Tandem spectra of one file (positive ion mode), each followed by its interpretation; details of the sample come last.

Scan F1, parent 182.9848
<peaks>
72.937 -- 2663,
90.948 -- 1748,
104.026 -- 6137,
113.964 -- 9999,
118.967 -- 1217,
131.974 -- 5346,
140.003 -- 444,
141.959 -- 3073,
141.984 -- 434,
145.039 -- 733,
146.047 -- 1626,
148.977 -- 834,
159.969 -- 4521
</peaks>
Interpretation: Reads as inorganic or metal-containing ion. Eluted at 8.8 min.

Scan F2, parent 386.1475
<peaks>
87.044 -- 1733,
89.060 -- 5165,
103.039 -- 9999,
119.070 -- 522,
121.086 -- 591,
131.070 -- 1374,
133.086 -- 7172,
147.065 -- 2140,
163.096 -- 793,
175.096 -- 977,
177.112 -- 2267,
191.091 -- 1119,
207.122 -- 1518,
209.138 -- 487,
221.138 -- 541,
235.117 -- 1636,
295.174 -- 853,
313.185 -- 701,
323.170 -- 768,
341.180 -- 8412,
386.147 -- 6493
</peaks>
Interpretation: C17H25ClN3O5+; most likely C17H24ClN3O5 as [M+H]+. No structure assigned. Class: Carboxylic acids and derivatives. This scan alone may not settle the call. Eluted at 8.9 min.
Possible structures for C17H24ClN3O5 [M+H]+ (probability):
- CC(N)C(=O)NC(C(=O)NC(Cc1ccc(O)c(Cl)c1)C(=O)O)C(C)C (in silico) 17%
- other 83%
Assigned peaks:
- 386.147 C17H25ClN3O5+ precursor
- 209.138 C9H21O5+
- 207.122 C9H19O5+
- 191.091 C8H15O5+
- 175.096 C8H15O4+
- 163.096 C7H15O4+
- 147.065 C6H11O4+
- 131.070 C6H11O3+
- 121.086 C5H13O3+
- 119.070 C5H11O3+
- 103.039 C4H7O3+
- 87.044 C4H7O2+

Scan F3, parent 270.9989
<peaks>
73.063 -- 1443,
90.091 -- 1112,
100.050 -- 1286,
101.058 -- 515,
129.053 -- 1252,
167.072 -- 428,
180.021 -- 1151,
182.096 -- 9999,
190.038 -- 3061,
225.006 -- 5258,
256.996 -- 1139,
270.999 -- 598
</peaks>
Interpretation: Formula: undetermined. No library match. Eluted at 9.0 min.

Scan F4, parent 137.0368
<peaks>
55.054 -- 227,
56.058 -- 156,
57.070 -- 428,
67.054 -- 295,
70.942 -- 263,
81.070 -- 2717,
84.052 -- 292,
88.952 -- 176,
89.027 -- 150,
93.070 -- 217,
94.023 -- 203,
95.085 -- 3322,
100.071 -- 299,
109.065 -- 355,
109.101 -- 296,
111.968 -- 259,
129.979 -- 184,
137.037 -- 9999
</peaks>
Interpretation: Mass differences fit HPO3 to 57.070. Fragments with one fitting formula: 57.070 C4H9+, 55.054 C4H7+. Formula: undetermined. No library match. Eluted at 9.1 min.

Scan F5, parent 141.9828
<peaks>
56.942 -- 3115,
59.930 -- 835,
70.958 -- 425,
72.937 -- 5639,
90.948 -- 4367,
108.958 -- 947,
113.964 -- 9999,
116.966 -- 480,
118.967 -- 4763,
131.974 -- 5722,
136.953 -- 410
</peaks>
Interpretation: Reads as inorganic or metal-containing ion. Eluted at 9.1 min.

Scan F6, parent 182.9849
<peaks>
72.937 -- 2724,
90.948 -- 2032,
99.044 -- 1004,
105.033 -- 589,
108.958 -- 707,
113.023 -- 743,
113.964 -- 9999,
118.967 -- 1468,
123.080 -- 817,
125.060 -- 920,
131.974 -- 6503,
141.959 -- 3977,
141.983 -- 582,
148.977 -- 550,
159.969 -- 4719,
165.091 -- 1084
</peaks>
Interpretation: Reads as inorganic or metal-containing ion. Eluted at 9.2 min.

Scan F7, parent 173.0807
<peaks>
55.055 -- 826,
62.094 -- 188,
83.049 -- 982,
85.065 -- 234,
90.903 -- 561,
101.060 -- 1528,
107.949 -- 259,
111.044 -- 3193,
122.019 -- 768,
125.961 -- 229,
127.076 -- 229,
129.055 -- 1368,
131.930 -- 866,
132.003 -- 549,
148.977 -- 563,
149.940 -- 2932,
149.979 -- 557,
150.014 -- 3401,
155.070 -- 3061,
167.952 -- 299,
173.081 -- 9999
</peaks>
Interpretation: Ion formula C8H13O4+; adduct and structure open. Eluted at 9.2 min.
Possible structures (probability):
- 1,4-dioxecane-5,10-dione, O=C1CCCCC(=O)OCCO1 as [M+H]+ 26%
- 6-(2-hydroxyethoxy)-6-oxohexanoic acid, O=C(O)CCCCC(=O)OCCO as [M+H-H2O]+ 6%
- other 68%
Assigned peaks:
- 173.081 C8H13O4+ precursor
- 155.070 C8H11O3+ (H2O lost)
- 129.055 C6H9O3+ (C2H4O lost)
- 127.076 C7H11O2+ (CH2O2 lost)
- 111.044 C6H7O2+ (C2H6O2 lost)
- 101.060 C5H9O2+ (C3H4O2 lost)
- 85.065 C5H9O+ (C3H4O3 lost)
- 83.049 C5H7O+ (C3H6O3 lost)
- 55.055 C4H7+

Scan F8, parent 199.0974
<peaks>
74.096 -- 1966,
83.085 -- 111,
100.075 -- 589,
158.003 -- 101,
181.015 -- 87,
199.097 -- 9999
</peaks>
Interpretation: Fragments with one fitting formula: 83.085 C6H11+. Formula: undetermined. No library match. Eluted at 9.3 min.

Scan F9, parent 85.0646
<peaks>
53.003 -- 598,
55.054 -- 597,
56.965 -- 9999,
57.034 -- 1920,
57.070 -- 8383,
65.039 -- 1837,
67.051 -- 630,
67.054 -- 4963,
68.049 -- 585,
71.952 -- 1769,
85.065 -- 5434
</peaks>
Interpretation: C5H9O+; most likely C5H8O as [M+H]+. No structure assigned. Eluted at 9.4 min.
Possible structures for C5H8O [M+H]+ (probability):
- Ethyl vinyl ketone, C=CC(=O)CC 19%
- 4-pentenal, C=CCCC=O 4%
- pent-3-en-2-one, CC=CC(C)=O 4%
- other 73%
Assigned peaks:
- 85.065 C5H9O+ precursor
- 67.054 C5H7+ (H2O lost)
- 57.070 C4H9+ (CO lost)
- 57.034 C3H5O+ (C2H4 lost)
- 55.054 C4H7+ (CH2O lost)

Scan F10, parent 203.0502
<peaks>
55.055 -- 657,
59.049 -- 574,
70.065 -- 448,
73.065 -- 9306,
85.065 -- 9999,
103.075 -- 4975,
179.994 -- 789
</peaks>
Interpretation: Fragments with one fitting formula: 103.075 C5H11O2+, 85.065 C5H9O+, 73.065 C4H9O+, 59.049 C3H7O+, 55.055 C4H7+. Formula: undetermined. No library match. Eluted at 9.4 min.

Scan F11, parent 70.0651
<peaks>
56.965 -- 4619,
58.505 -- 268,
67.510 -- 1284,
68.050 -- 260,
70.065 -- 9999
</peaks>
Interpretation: Ion formula C4H8N+; adduct and structure open. Another ion of the same compound would help confirm this. Eluted at 9.7 min.

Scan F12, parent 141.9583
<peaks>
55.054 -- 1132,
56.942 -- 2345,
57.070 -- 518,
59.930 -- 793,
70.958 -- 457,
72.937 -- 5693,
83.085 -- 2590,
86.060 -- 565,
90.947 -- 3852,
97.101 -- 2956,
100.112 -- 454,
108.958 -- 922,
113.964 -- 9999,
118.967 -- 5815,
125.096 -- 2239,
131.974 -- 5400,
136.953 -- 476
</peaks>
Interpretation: Reads as inorganic or metal-containing ion. Eluted at 9.7 min.

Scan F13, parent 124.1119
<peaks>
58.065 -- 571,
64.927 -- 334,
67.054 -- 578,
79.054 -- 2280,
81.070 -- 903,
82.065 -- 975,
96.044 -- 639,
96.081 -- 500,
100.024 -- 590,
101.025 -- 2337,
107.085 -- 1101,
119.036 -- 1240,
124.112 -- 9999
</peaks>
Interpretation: Ion formula C8H14N+; adduct and structure open. Eluted at 9.8 min.
Assigned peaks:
- 124.112 C8H14N+ precursor
- 107.085 C8H11+ (NH3 lost)
- 96.081 C6H10N+ (C2H4 lost)
- 82.065 C5H8N+ (C3H6 lost)
- 81.070 C6H9+ (C2H5N lost)
- 79.054 C6H7+ (C2H7N lost)
- 67.054 C5H7+ (C3H7N lost)
- 58.065 C3H8N+ (C5H6 lost)

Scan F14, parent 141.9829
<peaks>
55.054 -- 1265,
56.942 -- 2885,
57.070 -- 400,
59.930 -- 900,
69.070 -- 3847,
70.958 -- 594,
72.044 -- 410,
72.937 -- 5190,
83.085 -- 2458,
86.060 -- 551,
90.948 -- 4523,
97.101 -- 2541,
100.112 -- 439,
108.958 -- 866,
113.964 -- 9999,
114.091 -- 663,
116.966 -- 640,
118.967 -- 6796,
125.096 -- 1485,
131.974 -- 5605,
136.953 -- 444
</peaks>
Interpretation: Reads as inorganic or metal-containing ion. Eluted at 9.8 min.

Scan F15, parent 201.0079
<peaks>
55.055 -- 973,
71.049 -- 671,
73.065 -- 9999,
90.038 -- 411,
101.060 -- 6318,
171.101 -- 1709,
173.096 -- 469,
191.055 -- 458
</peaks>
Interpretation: Formula: undetermined. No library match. Eluted at 9.8 min.

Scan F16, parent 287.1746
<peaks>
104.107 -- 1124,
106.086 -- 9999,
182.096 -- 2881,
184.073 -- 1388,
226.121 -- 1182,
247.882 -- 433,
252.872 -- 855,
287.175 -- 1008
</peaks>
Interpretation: C17H23N2O2+; most likely C17H22N2O2 as [M+H]+. No structure assigned. Eluted at 9.8 min.
Possible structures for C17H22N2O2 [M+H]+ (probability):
- CC(OCC[N+](C)(C)[O-])(c1ccccc1)c1ccccn1 48%
- other 52%
Assigned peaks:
- 287.175 C17H23N2O2+ precursor
- 182.096 C13H12N+
- 106.086 C4H12NO2+
- 104.107 C5H14NO+

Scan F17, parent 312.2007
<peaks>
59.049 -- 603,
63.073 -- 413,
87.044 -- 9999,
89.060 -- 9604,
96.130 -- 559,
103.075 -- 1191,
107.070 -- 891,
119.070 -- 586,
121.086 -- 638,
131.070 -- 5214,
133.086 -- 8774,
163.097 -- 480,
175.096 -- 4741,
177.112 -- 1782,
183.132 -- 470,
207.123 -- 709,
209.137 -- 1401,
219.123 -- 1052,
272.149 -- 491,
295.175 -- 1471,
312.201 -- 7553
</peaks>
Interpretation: C13H30NO7+; most likely C13H26O7 as [M+NH4]+. No structure assigned. Eluted at 9.9 min.
Possible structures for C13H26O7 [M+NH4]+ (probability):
- COCCOCCOCCOCCOCCC(=O)OC 29%
- OCCOCCOCCOCCOCCOCC1CO1 4%
- COCCOCCOCCOCCOCCOCC=O 4%
- other 63%
Assigned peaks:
- 312.201 C13H30NO7+ precursor
- 295.175 C13H27O7+ (NH3 lost)
- 219.123 C10H19O5+ (C3H11NO2 lost)
- 209.137 C9H21O5+
- 207.123 C9H19O5+
- 177.112 C8H17O4+
- 163.097 C7H15O4+
- 133.086 C6H13O3+
- 131.070 C6H11O3+
- 121.086 C5H13O3+
- 119.070 C5H11O3+
- 107.070 C4H11O3+
- 103.075 C5H11O2+
- 89.060 C4H9O2+
- 87.044 C4H7O2+
- 59.049 C3H7O+

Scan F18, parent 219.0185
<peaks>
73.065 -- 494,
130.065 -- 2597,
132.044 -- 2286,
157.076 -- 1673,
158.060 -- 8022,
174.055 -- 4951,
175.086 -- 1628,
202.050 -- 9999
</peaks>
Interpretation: Formula: undetermined. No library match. Eluted at 10.0 min.

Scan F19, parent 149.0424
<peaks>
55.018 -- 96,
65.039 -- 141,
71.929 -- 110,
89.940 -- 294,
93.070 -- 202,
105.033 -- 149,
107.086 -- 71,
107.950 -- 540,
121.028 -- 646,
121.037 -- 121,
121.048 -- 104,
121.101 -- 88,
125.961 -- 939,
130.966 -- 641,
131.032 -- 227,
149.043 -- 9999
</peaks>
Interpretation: Ion formula C8H6NO2+; adduct and structure open. The selected precursor is its M+1 isotope peak. Eluted at 10.1 min.

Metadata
Source: Homo sapiens
Method: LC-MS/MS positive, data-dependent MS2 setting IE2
Material: plasma
Title: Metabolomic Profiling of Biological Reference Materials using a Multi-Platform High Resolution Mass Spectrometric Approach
Keywords: Metabolomics, Biofluid
